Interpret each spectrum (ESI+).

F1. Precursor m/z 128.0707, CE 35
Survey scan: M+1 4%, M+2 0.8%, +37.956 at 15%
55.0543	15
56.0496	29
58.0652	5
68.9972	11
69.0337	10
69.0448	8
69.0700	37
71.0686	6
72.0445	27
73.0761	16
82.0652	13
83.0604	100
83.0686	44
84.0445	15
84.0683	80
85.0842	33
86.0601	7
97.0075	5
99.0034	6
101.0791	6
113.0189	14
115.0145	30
Ion formula probably C6H10NO2+. Some main peaks are unassigned, so the spectrum may be mixed. RT = 5.5 min

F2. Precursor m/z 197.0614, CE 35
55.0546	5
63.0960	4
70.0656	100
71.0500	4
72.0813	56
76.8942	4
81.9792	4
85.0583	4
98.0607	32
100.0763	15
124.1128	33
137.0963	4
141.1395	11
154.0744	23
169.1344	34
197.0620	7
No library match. No formula scored well. Low-mass fragments fit 72.0813 C4H10N+, 70.0656 C4H8N+, 55.0546 C4H7+. Commonly read as 70.0656 (proline immonium), though other structures fit. The spectrum may be mixed. RT = 5.4 min

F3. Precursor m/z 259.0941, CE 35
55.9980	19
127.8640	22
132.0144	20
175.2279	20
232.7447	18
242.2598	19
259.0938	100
Ion formula probably C10H20KO5+. Another ion of the same compound would help confirm this. RT = 5.6 min

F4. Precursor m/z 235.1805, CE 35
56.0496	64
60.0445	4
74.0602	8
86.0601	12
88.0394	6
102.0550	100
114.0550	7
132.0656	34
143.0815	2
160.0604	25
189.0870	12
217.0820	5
Ion formula probably C14H23N2O+. The call may need more than this one scan. Some main peaks are unassigned, so the spectrum may be mixed. The spectrum may be mixed. RT = 5.4 min

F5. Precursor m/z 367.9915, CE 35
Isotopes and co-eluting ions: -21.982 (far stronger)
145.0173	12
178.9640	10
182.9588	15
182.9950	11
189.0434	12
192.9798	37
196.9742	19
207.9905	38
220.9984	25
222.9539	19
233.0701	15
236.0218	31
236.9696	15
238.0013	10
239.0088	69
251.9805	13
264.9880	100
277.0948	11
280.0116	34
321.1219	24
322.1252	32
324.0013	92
Reads as iron adduct ion (FeC9H14NO11+). Estimated probability 0.84. RT = 5.4 min

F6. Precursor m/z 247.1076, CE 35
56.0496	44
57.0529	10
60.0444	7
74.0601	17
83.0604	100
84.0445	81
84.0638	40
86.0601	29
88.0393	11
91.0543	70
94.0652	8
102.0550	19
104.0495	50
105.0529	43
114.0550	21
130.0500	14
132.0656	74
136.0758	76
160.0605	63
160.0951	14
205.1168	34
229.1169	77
Ion formula probably C13H15N2O3+. Estimated probability 0.88. The spectrum may be mixed. RT = 5.5 min.
Structure candidates, most likely first: Phenylacetylglutamine, NC(=O)CCC(NC(=O)Cc1ccccc1)C(=O)O as [M+H-H2O]+: 0.30 | Antineoplaston A10, O=C1CCC(NC(=O)Cc2ccccc2)C(=O)N1 as [M+H]+: 0.04 | 4-cyano-2-[(2-phenylacetyl)amino]butanoic acid, N#CCCC(NC(=O)Cc1ccccc1)C(=O)O as [M+H]+: 0.03 | something else: 0.63

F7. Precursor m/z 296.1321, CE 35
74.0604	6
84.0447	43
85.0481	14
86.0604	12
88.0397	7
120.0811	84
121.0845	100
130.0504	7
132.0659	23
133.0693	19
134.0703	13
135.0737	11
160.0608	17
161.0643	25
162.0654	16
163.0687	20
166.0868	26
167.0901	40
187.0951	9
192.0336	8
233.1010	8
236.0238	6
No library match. No formula scored well. Precursor loses C5H7NO3 to 167.0901. Low-mass fragments fit 166.0868 C9H12NO2+, 120.0811 C8H10N+, 84.0447 C4H6NO+. Commonly read as 120.0811 (phenylalanine immonium), 84.0447 (glutamate or glutamine fragment), though other structures fit. RT = 5.4 min

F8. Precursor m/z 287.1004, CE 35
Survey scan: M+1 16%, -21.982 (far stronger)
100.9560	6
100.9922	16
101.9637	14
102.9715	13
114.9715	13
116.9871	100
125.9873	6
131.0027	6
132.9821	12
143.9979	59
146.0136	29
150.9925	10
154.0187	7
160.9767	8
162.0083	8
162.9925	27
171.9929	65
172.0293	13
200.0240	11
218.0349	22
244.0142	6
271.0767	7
Ion formula C13H16N2NaO4+; adduct and structure open. Another ion of the same compound would help confirm this. Some main peaks are unassigned, so the spectrum may be mixed. RT = 5.5 min

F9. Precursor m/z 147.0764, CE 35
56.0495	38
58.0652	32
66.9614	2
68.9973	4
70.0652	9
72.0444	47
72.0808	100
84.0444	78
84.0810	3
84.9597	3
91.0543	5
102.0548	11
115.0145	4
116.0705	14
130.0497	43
Likely formula C5H10N2O3 ([M+H]+, ion C5H11N2O3+). Estimated probability 0.89. The spectrum may be mixed. RT = 5.5 min.
Structure candidates for C5H10N2O3 [M+H]+, most likely first: Glutamine, NC(=O)CCC(N)C(=O)O: 0.44 | beta-Ala-Gly, NCCC(=O)NCC(=O)O: 0.03 | something else: 0.53

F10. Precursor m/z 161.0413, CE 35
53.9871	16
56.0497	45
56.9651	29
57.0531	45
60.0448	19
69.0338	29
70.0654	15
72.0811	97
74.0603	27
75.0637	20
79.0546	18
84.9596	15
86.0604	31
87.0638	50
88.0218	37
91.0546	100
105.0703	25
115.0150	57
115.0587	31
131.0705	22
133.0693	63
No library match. No formula scored well. The spectrum may be mixed. RT = 5.5 min

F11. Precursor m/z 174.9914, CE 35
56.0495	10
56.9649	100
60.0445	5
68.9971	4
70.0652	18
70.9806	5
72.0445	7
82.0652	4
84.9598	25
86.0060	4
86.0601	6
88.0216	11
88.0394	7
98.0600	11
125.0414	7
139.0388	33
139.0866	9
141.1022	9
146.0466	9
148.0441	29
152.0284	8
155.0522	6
Reads as calcium adduct ion (CaC4H7O5+). Estimated probability 0.53. The spectrum may be mixed. RT = 5.8 min

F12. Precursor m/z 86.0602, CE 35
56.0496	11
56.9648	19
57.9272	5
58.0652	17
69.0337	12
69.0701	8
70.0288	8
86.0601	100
Likely formula C4H7NO ([M+H]+, ion C4H8NO+). Estimated probability 0.93. The spectrum may be mixed. RT = 5.8 min

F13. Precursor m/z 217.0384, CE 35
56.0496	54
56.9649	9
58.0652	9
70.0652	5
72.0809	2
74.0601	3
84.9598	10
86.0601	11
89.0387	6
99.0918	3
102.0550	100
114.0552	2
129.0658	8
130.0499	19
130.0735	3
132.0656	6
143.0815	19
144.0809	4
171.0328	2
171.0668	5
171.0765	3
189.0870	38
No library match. No formula scored well. Low-mass fragments fit 130.0499 C5H8NO3+, 102.0550 C4H8NO2+, 56.0496 C3H6N+. The spectrum may be mixed. RT = 5.5 min

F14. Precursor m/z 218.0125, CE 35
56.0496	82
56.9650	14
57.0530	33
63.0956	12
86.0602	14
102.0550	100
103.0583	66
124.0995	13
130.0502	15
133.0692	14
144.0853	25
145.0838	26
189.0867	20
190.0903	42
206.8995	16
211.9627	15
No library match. No formula scored well. Low-mass fragments fit 130.0502 C5H8NO3+, 56.0496 C3H6N+. RT = 5.3 min

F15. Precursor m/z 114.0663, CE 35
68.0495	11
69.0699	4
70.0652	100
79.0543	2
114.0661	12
Ion formula C4H8N3O+; adduct and structure open. The spectrum may be mixed. RT = 5.4 min

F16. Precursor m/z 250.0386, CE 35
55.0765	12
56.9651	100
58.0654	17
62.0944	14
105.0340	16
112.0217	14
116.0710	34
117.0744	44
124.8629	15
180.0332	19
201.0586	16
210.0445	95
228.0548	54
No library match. No formula scored well. Low-mass fragments fit 116.0710 C5H10NO2+, 58.0654 C3H8N+. RT = 5.3 min

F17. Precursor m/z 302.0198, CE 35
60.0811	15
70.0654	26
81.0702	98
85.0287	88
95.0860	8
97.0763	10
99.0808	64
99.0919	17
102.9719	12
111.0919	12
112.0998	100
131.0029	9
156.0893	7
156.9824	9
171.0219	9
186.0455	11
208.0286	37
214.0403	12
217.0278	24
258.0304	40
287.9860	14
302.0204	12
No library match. No formula scored well. Precursor loses CO2 to 258.0304. Low-mass fragments fit 99.0808 C6H11O+, 85.0287 C4H5O2+, 81.0702 C6H9+. Commonly read as 85.0287 (the acylcarnitine marker), though other structures fit. The spectrum may be mixed. RT = 5.7 min

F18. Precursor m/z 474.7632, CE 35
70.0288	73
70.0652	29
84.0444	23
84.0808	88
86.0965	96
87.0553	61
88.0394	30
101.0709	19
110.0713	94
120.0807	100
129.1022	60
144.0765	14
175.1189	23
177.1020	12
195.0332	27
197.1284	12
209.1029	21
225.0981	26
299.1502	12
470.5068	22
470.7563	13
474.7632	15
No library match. No formula scored well. Low-mass fragments fit 120.0807 C8H10N+, 110.0713 C5H8N3+, 86.0965 C5H12N+. Commonly read as 120.0807 (phenylalanine immonium), 110.0713 (histidine immonium), 86.0965 (leucine or isoleucine immonium), though other structures fit. The spectrum may be mixed. RT = 5.8 min

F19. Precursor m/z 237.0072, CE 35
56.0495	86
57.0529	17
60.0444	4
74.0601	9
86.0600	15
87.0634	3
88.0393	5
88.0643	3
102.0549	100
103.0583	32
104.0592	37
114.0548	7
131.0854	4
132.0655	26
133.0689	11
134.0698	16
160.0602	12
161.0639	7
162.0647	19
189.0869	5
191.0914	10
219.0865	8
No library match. No formula scored well. The spectrum may be mixed. RT = 5.4 min

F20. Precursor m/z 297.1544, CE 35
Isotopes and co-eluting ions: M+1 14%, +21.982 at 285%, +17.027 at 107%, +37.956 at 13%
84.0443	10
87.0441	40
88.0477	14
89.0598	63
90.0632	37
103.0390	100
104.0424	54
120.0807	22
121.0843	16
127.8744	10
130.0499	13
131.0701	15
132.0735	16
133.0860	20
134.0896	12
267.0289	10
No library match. No formula scored well. Low-mass fragments fit 103.0390 C4H7O3+, 89.0598 C4H9O2+, 87.0441 C4H7O2+. Commonly read as 89.0598 (polyethylene glycol unit), though other structures fit. RT = 5.4 min

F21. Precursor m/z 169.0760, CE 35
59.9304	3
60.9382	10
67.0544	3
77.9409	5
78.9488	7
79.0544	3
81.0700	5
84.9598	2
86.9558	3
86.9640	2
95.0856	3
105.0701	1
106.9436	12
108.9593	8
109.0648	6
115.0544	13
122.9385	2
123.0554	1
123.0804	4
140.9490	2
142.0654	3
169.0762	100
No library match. No formula scored well. Precursor loses HCN to 142.0654. Low-mass fragments fit 142.0654 C10H8N+, 115.0544 C9H7+, 81.0700 C6H9+. RT = 5.8 min

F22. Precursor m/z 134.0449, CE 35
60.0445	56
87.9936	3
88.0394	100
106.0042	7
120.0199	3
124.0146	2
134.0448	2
Likely Iminodiacetic acid, O=C(O)CNCC(=O)O (C4H7NO4, [M+H]+). Estimated probability 0.79. RT = 5.7 min.
Structure candidates for C4H7NO4 [M+H]+, most likely first: Iminodiacetic acid, O=C(O)CNCC(=O)O: 0.79 | something else: 0.21

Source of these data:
Acquired on: Thermo Orbitrap ID-X tribrid
Run type: pooled QC
Run details: chromatography: Reversed phase; Thermo Accucore C18 (100 2.1mm, 2.6um); material: Blood (plasma)
Project: Metabolomics of COVID patients
